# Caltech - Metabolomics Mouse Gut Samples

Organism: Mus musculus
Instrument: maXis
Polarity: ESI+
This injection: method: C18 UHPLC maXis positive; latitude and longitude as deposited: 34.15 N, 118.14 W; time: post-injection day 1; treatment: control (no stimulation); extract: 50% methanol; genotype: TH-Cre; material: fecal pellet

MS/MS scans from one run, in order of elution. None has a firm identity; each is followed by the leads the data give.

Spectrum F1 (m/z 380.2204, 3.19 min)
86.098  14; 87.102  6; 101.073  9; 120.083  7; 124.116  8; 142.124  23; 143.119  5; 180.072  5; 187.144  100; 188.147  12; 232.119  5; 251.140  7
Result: Composition C19H30N3O5+; not identified further.

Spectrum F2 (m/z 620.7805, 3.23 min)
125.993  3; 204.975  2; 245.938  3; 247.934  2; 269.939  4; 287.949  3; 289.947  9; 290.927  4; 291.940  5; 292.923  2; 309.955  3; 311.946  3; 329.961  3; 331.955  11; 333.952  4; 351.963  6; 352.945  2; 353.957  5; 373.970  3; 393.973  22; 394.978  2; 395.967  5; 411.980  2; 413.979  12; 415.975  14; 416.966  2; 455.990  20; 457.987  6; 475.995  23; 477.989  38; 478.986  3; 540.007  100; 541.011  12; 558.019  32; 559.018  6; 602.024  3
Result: Reads as inorganic or metal-containing ion.

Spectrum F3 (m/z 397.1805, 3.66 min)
148.077  15 C9H10NO+; 149.081  2; 150.098  2; 163.104  3; 164.108  4; 176.107  11; 177.113  3; 178.122  2; 188.105  2; 192.105  6; 192.140  19 C12H18NO+; 193.144  5; 204.102  2; 216.140  18 C14H18NO+; 217.142  3; 234.150  100 C14H20NO2+; 235.152  14; 395.249  2
Result: Ion formula probably C19H29N2O5S+.

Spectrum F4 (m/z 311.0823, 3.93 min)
92.050  19 C6H6N+ (*c1ccc(N)cc1); 108.046  41 C6H6NO+; 109.050  3; 127.051  4; 141.055  4; 154.063  11 C6H8N3O2+ (*Nc1cc(OC)nc(OC)n1); 155.070  6; 156.013  34 C6H6NO2S+ (*S(=O)(=O)c1ccc(N)cc1); 156.078  100 C6H10N3O2+ (*Nc1cc(OC)nc(OC)n1); 157.015  2; 157.081  7; 173.060  9; 218.025  9 C6H8N3O4S+ (*S(=O)(=O)Nc1cc(OC)nc(OC)n1); 230.081  5; 245.105  11 C12H13N4O2+; 311.082  17 C12H15N4O4S+ (precursor)
Result: [M+H]+ of C12H14N4O4S, probably Sulfadimethoxine, COc1cc(NS(=O)(=O)c2ccc(N)cc2)nc(OC)n1. Likely class: Benzene and substituted derivatives.
Ranked candidates for C12H14N4O4S [M+H]+: Sulfadimethoxine, COc1cc(NS(=O)(=O)c2ccc(N)cc2)nc(OC)n1 (0.79) | sulphamoprine, COc1cc(OC)nc(NS(=O)(=O)c2ccc(N)cc2)n1 (0.09) | Sulfadoxine, COc1ncnc(NS(=O)(=O)c2ccc(N)cc2)c1OC (0.05) | something else (0.07)

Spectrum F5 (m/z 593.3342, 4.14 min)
343.167  55; 344.174  100; 345.178  21; 346.182  3; 468.251  21 C26H34N3O5+; 469.257  15; 470.261  5; 591.315  2; 593.333  32 C33H45N4O6+ (precursor)
Result: Likely formula C33H44N4O6 ([M+H]+, ion C33H45N4O6+). Likely class: Tetrapyrroles and derivatives.
Ranked candidates for C33H44N4O6 [M+H]+: CCC1=C(C)C(Cc2[nH]c(C=C3N=C(CC4NC(=O)C(C)C4CC)C(C)=C3CCC(=O)O)c(CCC(=O)O)c2C)NC1=O (in silico) (0.16) | something else (0.84)

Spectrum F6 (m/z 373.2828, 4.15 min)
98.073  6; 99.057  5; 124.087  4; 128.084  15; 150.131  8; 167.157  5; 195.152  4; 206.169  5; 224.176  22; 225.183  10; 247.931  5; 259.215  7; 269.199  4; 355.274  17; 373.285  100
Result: Precursor loses H2O to 355.274. By mass alone: 167.157 C10H19N2+, 99.057 C4H7N2O+. Tentative formulas, best first: C18H37N4O4+ 0.25. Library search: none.

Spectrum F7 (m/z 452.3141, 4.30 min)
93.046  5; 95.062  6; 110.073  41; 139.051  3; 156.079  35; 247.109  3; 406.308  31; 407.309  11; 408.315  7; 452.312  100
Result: Tentative formulas, best first: C24H42N3O5+ 0.85. If right, neutral C24H41N3O5, [M+H]+. If C24H42N3O5+: main product ions: 406.308 C23H40N3O3+, 247.109 C13H15N2O3+, 156.079 C6H10N3O2+, 139.051 C6H7N2O2+, 110.073 C5H8N3+, 95.062 C5H7N2+, 93.046 C5H5N2+. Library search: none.

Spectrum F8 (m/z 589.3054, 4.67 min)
273.124  5 C15H17N2O3+; 299.140  32 C17H19N2O3+; 346.191  7; 348.210  11 C22H26N3O+; 349.209  5 C14H29N4O6+; 392.200  8 C23H26N3O3+; 406.211  12 C21H30N2O6+•; 421.236  10 C22H33N2O6+; 447.214  4; 464.222  41 C26H30N3O5+; 465.224  27 C30H29N2O3+; 466.234  100; 467.243  22 C26H33N3O5+•; 468.237  6; 571.282  3; 589.302  14 C33H41N4O6+ (precursor)
Result: Likely formula C33H40N4O6 ([M+H]+, ion C33H41N4O6+). Likely class: Tetrapyrroles and derivatives.
Ranked candidates for C33H40N4O6 [M+H]+: CC=C1C(=CC2=NC(=Cc3[nH]c(CC4NC(=O)C(CC)=C4C)c(C)c3CCC(=O)O)C(CCC(=O)O)=C2C)NC(=O)C1C (in silico) (0.13) | something else (0.87)

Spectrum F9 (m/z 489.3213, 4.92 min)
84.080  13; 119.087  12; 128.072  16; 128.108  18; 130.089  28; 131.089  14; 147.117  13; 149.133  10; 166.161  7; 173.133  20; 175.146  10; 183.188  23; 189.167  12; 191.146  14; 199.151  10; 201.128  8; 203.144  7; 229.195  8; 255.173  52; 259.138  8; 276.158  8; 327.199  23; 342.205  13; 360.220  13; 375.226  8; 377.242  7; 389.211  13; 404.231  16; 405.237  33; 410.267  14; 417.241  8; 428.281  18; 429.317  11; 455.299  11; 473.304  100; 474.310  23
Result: By mass alone: 166.161 C11H20N+, 130.089 C6H12NO2+, 119.087 C9H11+. Formula: undetermined. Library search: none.

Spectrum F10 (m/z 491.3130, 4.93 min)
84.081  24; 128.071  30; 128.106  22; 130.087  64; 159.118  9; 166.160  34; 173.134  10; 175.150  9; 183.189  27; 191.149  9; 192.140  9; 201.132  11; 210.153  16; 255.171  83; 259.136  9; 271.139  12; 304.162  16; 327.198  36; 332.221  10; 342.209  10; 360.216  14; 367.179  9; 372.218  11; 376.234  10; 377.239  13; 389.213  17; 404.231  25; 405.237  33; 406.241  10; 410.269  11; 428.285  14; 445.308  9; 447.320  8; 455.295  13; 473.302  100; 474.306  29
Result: Ion formula probably C27H43N2O6+. This scan alone may not settle the call.

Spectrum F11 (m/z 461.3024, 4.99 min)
84.082  29 C5H10N+; 105.069  5; 126.092  5 C7H12NO+; 128.108  4 C7H14NO+; 130.088  16 C6H12NO2+; 131.091  4; 133.065  10; 164.109  5 C10H14NO+; 166.160  5 C11H20N+; 173.138  5; 183.187  6 C11H23N2+; 202.167  5; 203.071  4 C12H11O3+; 208.096  13; 209.105  6; 218.152  4; 250.181  4 C15H24NO2+; 255.173  10 C13H23N2O3+; 274.146  77 C16H20NO3+; 275.153  10; 291.176  10; 292.158  20 C16H22NO4+; 314.220  4; 325.173  4; 337.177  100 C17H25N2O5+; 338.179  18; 342.212  4; 361.248  4; 375.230  7 C21H31N2O4+; 377.246  6 C21H33N2O4+; 387.235  5; 393.238  21; 394.243  7; 405.240  16 C22H33N2O5+; 461.308  7 C26H41N2O5+ (precursor)
Result: Likely formula C26H40N2O5 ([M+H]+, ion C26H41N2O5+).

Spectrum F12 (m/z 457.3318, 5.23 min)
95.087  28 C7H11+; 109.103  31 C8H13+; 119.086  27 C9H11+; 121.103  28 C9H13+; 133.103  44 C10H13+; 135.116  22; 145.101  35; 147.119  34 C11H15+; 149.135  19 C11H17+; 159.119  30 C12H15+; 161.134  48 C12H17+; 163.149  31 C12H19+; 171.119  47 C13H15+; 173.135  54 C13H17+; 175.150  50 C13H19+; 176.154  18; 177.165  16 C13H21+; 185.135  24 C14H17+; 187.150  100 C14H19+; 189.166  40 C14H21+; 193.158  18; 199.151  20 C15H19+; 201.165  41 C15H21+; 203.179  19; 213.164  20; 219.140  21 C14H19O2+; 227.181  48 C17H23+; 228.185  18; 233.154  34 C15H21O2+; 259.172  30 C17H23O2+; 273.187  39 C18H25O2+; 327.230  16; 393.317  19 C28H41O+; 421.309  33; 439.321  57; 457.331  18 C29H45O4+ (precursor)
Result: Likely formula C29H44O4 ([M+H]+, ion C29H45O4+).
Ranked candidates for C29H44O4 [M+H]+: 30-Norhederagenin, C=C1CCC2(C(=O)O)CCC3(C)C(=CCC4C5(C)CCC(O)C(C)(CO)C5CCC43C)C2C1 (0.17) | something else (0.83)

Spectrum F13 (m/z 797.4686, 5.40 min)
85.028  7 C4H5O2+; 131.036  6 C5H7O4+; 133.102  5 C10H13+; 141.021  45 C6H5O4+; 145.052  10 C6H9O4+; 149.131  13; 159.030  24 C6H7O5+; 163.061  26 C6H11O5+; 163.152  8; 175.149  8 C13H19+; 177.042  11 C6H9O6+; 177.166  13 C13H21+; 187.151  6 C14H19+; 189.165  17 C14H21+; 191.179  5; 201.167  12 C15H21+; 203.180  30 C15H23+; 207.176  5 C14H23O+; 215.180  5; 217.197  18 C16H25+; 219.174  8; 229.198  7 C17H25+; 233.191  10 C16H25O+; 247.205  18; 315.271  11 C22H35O+; 365.323  5 C27H41+; 383.330  12; 405.349  11; 406.358  7; 423.365  100 C30H47O+; 424.368  32; 425.371  9; 441.373  65; 442.379  30; 581.384  6; 599.395  15
Result: [M+H]+ of C42H68O14; a weak lead is Soyasaponin III, CC1(C)CC(O)C2(C)CCC3(C)C(=CCC4C5(C)CCC(OC6OC(C(=O)O)C(O)C(O)C6OC6OC(CO)C(O)C(O)C6O)C(C)(CO)C5CCC43C)C2C1 or something close to it. Likely class: Prenol lipids.
Ranked candidates for C42H68O14 [M+H]+: Soyasaponin III, CC1(C)CC(O)C2(C)CCC3(C)C(=CCC4C5(C)CCC(OC6OC(C(=O)O)C(O)C(O)C6OC6OC(CO)C(O)C(O)C6O)C(C)(CO)C5CCC43C)C2C1 (0.68) | CC1(C)CC2C3=CCC4C5(C)CCC(OC6OC(C(=O)O)C(O)C(O)C6OC6OC(CO)C(O)C(O)C6O)C(C)(CO)C5CCC4(C)C3(C)CCC2(C)CC1O (0.07) | something else (0.25)

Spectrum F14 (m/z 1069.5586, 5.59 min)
141.022  11; 145.050  23 C6H9O4+; 177.164  5; 205.196  5 C15H25+; 245.180  5; 365.324  6 C27H41+; 405.352  16; 423.364  100 C30H47O+; 424.368  24; 425.362  5; 441.378  10 C30H49O2+; 567.402  6; 568.406  5; 582.394  5; 599.388  5 C32H55O10+
Result: [M+H]+ of C54H84O21; a weak lead is Soyasaponin bg, CC1=C(O)C(=O)CC(OC2CC(C)(C)CC3C4=CCC5C6(C)CCC(OC7OC(C(=O)O)C(O)C(O)C7OC7OC(CO)C(O)C(O)C7OC7OC(C)C(O)C(O)C7O)C(C)(CO)C6CCC5(C)C4(C)CCC23C)O1 or something close to it.
Ranked candidates for C54H84O21 [M+H]+: Soyasaponin bg, CC1=C(O)C(=O)CC(OC2CC(C)(C)CC3C4=CCC5C6(C)CCC(OC7OC(C(=O)O)C(O)C(O)C7OC7OC(CO)C(O)C(O)C7OC7OC(C)C(O)C(O)C7O)C(C)(CO)C6CCC5(C)C4(C)CCC23C)O1 (0.68) | something else (0.32)

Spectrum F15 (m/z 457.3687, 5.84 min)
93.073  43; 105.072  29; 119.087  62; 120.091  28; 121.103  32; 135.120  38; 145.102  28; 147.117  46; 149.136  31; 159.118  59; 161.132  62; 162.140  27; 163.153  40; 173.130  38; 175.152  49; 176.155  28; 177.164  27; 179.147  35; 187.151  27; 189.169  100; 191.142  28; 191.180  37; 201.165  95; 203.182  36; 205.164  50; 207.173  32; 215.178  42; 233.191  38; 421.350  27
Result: Composition C30H49O3+; not identified further. This scan alone may not settle the call.

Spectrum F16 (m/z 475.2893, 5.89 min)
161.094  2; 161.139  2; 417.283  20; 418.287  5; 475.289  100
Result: Ion formula probably C22H44NaO9+. This scan alone may not settle the call.
